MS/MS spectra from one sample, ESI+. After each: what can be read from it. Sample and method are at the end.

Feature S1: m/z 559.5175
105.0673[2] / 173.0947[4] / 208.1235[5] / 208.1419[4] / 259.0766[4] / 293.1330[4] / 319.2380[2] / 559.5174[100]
Ion formula probably C34H68N2NaO2+. Another ion of the same compound would help confirm this. Observed at 12.7 min.

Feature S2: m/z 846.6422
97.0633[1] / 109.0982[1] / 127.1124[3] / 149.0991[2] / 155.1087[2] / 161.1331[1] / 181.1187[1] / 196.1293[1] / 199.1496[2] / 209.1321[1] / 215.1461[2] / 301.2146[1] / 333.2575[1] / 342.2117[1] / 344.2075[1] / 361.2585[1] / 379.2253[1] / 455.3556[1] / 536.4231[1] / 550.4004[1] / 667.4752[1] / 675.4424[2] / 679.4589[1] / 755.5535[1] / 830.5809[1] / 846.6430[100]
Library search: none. Formula: undetermined. Low-mass fragments fit 161.1331 C12H17+, 127.1124 C8H15O+. Observed at 12.7 min.

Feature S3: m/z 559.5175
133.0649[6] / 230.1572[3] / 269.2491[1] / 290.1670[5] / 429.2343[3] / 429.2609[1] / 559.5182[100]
Ion formula probably C34H68N2NaO2+. Another ion of the same compound would help confirm this. Observed at 12.7 min.

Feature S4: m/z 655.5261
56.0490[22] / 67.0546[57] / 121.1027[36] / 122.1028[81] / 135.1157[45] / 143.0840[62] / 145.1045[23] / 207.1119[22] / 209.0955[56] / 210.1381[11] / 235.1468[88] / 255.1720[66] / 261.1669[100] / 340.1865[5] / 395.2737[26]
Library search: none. Formula: undetermined. Low-mass fragments fit 67.0546 C5H7+, 56.0490 C3H6N+. Observed at 12.7 min.

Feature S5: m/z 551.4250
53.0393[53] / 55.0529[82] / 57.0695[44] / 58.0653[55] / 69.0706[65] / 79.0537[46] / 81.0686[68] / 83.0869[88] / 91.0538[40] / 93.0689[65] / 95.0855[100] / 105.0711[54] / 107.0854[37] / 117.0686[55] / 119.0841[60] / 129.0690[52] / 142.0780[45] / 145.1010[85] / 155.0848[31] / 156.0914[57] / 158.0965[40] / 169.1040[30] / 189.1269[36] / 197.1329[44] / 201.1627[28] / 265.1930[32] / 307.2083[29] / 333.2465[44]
Ion formula probably C40H55O+. Observed at 12.7 min.

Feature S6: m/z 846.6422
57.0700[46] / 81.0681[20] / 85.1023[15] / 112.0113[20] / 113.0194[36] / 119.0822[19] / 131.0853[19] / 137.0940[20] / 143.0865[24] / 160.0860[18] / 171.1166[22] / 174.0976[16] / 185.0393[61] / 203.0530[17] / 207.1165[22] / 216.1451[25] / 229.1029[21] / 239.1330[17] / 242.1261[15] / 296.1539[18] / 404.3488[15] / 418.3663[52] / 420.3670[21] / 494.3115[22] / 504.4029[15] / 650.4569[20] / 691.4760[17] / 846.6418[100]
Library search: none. Formula: undetermined. Low-mass fragments fit 171.1166 C13H15+, 160.0860 C9H10N3+, 131.0853 C10H11+, 57.0700 C4H9+. Observed at 12.7 min.

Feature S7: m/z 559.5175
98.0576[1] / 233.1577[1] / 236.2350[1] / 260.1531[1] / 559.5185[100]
Ion formula probably C34H68N2NaO2+. Another ion of the same compound would help confirm this. Observed at 12.7 min.
Peak assignments: 98.0576 C3H9NNaO+; 236.2350 C14H31NNa+; 559.5185 precursor

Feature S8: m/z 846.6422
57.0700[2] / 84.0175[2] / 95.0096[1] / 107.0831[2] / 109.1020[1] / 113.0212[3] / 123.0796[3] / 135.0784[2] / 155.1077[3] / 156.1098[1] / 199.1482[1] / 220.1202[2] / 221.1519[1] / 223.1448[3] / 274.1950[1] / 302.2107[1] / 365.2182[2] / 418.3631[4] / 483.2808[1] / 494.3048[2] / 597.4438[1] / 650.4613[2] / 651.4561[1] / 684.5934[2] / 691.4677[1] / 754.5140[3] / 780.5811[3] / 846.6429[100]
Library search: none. Formula: undetermined. Low-mass fragments fit 109.1020 C8H13+, 57.0700 C4H9+. Observed at 12.7 min.

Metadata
Sample origin: Tunicata
Instrument: 6545 Q-TOF LC/MS
Preparation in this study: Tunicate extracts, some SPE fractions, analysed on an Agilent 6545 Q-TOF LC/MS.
Material: tunicate
Method: Agilent 6545 Q-TOF LC/MS
Dataset: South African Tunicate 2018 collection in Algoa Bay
